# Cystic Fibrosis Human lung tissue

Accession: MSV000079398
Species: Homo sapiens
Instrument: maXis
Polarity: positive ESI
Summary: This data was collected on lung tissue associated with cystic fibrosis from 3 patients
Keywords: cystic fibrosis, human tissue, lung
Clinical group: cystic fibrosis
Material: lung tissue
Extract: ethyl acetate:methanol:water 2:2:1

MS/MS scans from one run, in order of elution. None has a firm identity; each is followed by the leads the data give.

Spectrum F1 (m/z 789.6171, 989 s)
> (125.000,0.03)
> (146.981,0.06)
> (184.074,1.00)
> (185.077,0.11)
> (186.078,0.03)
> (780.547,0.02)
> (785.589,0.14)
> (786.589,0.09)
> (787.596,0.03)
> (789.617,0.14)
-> A weak lead: PC 36:1, C44H86NO8P, [M+H]+. The selected precursor is its M+1 isotope peak.

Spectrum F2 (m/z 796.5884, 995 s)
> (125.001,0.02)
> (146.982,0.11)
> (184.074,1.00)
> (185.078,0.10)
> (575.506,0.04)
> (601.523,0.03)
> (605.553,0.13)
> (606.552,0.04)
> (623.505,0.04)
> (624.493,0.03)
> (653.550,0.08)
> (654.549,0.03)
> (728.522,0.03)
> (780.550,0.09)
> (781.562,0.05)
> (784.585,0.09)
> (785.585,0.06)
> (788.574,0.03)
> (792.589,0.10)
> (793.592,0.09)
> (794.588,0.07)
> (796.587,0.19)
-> Tentative composition C45H83NO8P+.
Assigned peaks: 605.553 C39H73O4+; 780.550 C44H79NO8P+; 796.587 precursor

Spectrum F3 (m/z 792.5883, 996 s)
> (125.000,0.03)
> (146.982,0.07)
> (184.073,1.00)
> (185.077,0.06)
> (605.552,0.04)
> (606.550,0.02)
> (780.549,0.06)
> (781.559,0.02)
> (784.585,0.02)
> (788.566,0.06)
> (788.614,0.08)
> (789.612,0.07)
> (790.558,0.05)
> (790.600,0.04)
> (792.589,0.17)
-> C46H83NO7P+; most likely C46H82NO7P as [M+H]+. No structure assigned. This scan alone may not settle the call.

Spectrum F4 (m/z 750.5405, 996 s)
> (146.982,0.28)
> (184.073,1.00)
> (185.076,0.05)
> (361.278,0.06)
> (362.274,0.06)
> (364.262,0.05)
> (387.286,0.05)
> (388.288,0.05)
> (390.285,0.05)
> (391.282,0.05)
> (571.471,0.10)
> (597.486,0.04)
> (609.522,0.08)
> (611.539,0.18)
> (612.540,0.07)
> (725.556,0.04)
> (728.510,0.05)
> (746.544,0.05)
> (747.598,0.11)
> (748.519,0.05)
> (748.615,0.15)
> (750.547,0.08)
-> Tentative composition C43H77NO7P+. Likely class: Glycerophospholipids. This scan alone may not settle the call.
Assigned peaks: 387.286 C25H39O3+; 391.282 C24H39O4+; 571.471 C37H63O4+; 611.539 C41H71O3+; 750.547 precursor

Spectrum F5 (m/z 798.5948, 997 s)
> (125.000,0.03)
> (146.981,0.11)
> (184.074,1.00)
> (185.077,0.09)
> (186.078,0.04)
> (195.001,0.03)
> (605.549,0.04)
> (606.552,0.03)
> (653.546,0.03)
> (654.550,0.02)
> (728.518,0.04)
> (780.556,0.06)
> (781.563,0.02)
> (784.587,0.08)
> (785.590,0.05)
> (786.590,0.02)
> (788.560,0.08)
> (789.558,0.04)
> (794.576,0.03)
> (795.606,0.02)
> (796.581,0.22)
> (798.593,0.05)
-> Tentative composition C45H83NO8P+.

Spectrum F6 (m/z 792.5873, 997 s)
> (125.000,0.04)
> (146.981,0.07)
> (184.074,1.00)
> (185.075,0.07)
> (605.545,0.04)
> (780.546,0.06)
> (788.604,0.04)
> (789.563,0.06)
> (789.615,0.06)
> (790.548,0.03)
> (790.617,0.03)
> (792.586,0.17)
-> C46H83NO7P+; most likely C46H82NO7P as [M+H]+. No structure assigned. Likely class: Glycerophospholipids.

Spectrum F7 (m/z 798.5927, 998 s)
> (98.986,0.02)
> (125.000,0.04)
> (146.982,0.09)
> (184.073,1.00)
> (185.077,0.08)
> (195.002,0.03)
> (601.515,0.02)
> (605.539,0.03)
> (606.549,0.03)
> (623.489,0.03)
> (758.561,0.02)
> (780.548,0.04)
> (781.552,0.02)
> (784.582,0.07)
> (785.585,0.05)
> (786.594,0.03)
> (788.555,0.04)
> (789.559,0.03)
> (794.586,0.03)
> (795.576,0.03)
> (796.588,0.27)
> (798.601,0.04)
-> Tentative composition C45H83NO8P+.

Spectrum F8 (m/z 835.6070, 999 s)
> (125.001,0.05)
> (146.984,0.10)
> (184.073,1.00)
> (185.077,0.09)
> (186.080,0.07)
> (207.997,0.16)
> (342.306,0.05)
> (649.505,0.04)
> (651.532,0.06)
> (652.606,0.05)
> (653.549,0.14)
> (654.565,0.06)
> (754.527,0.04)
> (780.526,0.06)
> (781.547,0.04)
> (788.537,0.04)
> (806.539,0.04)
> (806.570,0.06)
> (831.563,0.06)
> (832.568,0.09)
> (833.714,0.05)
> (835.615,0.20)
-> A weak lead: PC 40:6, C48H84NO8P, [M+H]+. The selected precursor is its M+1 isotope peak.
